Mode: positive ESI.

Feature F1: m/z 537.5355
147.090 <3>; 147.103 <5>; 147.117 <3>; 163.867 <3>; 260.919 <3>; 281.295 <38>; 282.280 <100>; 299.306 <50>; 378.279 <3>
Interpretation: The ion is C34H69N2O2+. Eluted at 15.9 min.

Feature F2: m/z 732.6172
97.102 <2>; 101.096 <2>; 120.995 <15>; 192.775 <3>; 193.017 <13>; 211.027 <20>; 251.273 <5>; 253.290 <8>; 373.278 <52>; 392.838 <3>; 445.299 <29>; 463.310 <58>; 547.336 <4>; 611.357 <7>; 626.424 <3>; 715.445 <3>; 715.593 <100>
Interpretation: Ion formula probably C42H86NO6S+. Eluted at 15.9 min.

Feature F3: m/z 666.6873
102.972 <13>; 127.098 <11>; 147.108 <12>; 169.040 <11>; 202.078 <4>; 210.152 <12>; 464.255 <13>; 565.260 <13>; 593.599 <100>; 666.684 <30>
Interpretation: Reads as inorganic or metal-containing ion. This scan alone may not settle the call. Eluted at 15.9 min.

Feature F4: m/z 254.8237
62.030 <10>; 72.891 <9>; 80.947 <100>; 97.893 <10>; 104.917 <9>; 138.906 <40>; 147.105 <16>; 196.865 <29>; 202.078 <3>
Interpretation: Likely salt cluster ion: Cl4Na5+. Eluted at 15.9 min.

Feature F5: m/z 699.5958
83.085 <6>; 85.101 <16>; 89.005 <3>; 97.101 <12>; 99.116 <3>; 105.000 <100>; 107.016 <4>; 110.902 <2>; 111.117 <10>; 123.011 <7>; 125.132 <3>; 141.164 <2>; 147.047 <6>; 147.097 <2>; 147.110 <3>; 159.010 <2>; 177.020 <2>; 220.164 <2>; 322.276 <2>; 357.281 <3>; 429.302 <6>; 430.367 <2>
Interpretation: Ion formula probably C42H83O5S+. Eluted at 15.9 min.
Annotated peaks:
83.085 = C6H11+
85.101 = C6H13+
97.101 = C7H13+
105.000 = C3H5O2S+
111.117 = C8H15+
123.011 = C3H7O3S+
147.047 = C6H11O2S+
429.302 = C24H45O4S+
Ranked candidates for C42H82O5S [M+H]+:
octadecyl 3-(3-octadecoxy-3-oxopropyl)sulfinylpropanoate, CCCCCCCCCCCCCCCCCCOC(=O)CCS(=O)CCC(=O)OCCCCCCCCCCCCCCCCCC, p=0.23
CC(C)CCCCCCCCCCCCCCCOC(=O)CC[S+]([O-])CCC(=O)OCCCCCCCCCCCCCCCC(C)C (in silico), p=0.03
not listed, p=0.74

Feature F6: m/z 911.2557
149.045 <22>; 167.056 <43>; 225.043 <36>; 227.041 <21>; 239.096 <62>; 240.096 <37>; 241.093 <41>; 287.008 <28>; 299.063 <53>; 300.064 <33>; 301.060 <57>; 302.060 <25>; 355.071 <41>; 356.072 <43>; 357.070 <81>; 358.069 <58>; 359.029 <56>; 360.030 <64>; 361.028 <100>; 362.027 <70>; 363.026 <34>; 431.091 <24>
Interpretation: Low-mass fragments fit 149.045 C5H9O5+. Eluted at 16.0 min.

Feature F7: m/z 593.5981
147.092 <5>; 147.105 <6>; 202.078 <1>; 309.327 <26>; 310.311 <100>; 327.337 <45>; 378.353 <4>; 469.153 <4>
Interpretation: Likely CCCCCCCCCCCCCCCCCC(=O)NCCNC(=O)CCCCCCCCCCCCCCCCC or a close isomer (C38H76N2O2, [M+H]+). Likely class: Fatty Acyls. Eluted at 16.1 min.
Annotated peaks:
310.311 = C20H40NO+
327.337 = C20H43N2O+
Ranked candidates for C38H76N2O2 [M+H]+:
CCCCCCCCCCCCCCCCCC(=O)NCCNC(=O)CCCCCCCCCCCCCCCCC, p=0.74
not listed, p=0.26

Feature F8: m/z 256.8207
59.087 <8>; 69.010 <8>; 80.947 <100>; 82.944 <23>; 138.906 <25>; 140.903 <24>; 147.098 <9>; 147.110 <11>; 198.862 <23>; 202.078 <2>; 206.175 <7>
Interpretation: Reads as inorganic or metal-containing ion. Eluted at 16.2 min.

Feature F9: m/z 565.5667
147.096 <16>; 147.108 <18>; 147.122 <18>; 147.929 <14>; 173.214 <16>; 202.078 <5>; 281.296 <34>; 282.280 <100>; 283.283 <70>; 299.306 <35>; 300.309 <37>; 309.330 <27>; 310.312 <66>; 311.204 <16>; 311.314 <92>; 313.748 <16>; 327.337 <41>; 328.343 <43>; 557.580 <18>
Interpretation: The ion is C36H73N2O2+. Much of the strong signal is not assigned to this ion. Eluted at 16.2 min.

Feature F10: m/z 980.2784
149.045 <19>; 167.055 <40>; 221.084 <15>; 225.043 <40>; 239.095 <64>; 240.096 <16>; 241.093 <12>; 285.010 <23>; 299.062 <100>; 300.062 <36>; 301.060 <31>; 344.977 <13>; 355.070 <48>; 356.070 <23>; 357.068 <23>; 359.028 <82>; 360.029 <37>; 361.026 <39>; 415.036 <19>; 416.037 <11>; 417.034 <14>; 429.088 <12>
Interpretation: Reads as siloxane background ion. Eluted at 16.2 min.

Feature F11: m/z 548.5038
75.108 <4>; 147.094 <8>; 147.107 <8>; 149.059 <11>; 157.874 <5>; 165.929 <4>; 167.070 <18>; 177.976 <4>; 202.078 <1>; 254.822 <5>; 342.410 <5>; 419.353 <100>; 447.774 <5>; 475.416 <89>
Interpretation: The ion is C35H66NO3+. Eluted at 16.4 min.

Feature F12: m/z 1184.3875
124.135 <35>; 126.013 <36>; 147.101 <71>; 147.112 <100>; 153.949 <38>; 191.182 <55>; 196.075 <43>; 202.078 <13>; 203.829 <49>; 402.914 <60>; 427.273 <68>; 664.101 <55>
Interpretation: Low-mass fragments fit 147.112 C6H15N2O2+, 147.101 C7H15O3+. Eluted at 16.8 min.

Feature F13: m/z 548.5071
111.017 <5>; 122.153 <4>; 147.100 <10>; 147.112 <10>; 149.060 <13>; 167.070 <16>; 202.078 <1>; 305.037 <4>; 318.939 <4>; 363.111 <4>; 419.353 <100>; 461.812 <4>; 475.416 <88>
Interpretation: Low-mass fragments fit 167.070 C9H11O3+, 147.112 C6H15N2O2+. Eluted at 16.8 min.

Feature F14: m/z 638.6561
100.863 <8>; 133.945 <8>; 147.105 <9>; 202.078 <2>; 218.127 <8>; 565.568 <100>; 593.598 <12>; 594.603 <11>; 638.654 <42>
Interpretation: Reads as inorganic or metal-containing ion. Eluted at 16.8 min.

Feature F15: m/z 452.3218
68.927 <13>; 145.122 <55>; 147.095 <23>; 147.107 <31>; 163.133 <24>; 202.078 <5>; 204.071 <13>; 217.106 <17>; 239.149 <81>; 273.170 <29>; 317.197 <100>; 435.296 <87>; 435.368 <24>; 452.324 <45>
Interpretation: Ion formula probably C22H46NO8+. Eluted at 16.9 min.

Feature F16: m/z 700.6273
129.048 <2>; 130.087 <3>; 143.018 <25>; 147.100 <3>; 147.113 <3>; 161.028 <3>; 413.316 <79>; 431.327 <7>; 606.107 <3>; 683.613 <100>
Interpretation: The ion is C42H86NO4S+. This scan alone may not settle the call. Much of the strong signal is not assigned to this ion. Eluted at 16.9 min.

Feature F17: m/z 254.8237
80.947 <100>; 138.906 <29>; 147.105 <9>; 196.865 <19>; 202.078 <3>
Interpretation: Reads as inorganic or metal-containing ion. Eluted at 16.9 min.

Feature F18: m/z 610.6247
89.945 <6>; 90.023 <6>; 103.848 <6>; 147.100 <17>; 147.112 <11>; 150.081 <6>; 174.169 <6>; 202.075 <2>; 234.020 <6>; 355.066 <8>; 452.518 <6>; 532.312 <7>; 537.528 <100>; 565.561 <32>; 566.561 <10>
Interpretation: Reads as inorganic or metal-containing ion. This scan alone may not settle the call. Eluted at 16.9 min.

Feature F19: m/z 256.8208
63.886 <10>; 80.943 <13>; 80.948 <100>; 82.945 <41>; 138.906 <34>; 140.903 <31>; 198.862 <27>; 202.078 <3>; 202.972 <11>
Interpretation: Reads as inorganic or metal-containing ion. Eluted at 17.0 min.

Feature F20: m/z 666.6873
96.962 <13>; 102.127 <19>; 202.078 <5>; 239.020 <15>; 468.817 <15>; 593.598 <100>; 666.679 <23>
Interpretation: Reads as inorganic or metal-containing ion. Eluted at 17.0 min.

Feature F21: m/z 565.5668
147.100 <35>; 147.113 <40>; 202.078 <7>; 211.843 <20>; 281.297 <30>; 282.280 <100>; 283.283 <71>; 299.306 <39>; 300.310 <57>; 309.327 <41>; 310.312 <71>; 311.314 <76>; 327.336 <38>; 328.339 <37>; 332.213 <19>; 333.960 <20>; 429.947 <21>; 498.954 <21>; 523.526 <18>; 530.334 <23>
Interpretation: The ion is C36H73N2O2+. Much of the strong signal is not assigned to this ion. Eluted at 17.3 min.

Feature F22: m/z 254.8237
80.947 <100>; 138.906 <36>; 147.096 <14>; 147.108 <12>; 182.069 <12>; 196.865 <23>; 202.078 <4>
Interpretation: Likely salt cluster ion: Cl4Na5+. Eluted at 17.3 min.

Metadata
Instrument: Orbitrap ID-X
Study design: Lipidomics of the yeast Komagataella phaffii by reverse-phase LC-MS/MS and MSn on an Orbitrap ID-X. The data set serves lipid annotation using MS3 fragmentation; no experimental groups are compared.
Method: reverse phase, positive mode, MS/MS without DDA, Orbitrap ID-X
Run type: pooled QC
Title: Komagataella phaffii lipids RP IDX
Accession: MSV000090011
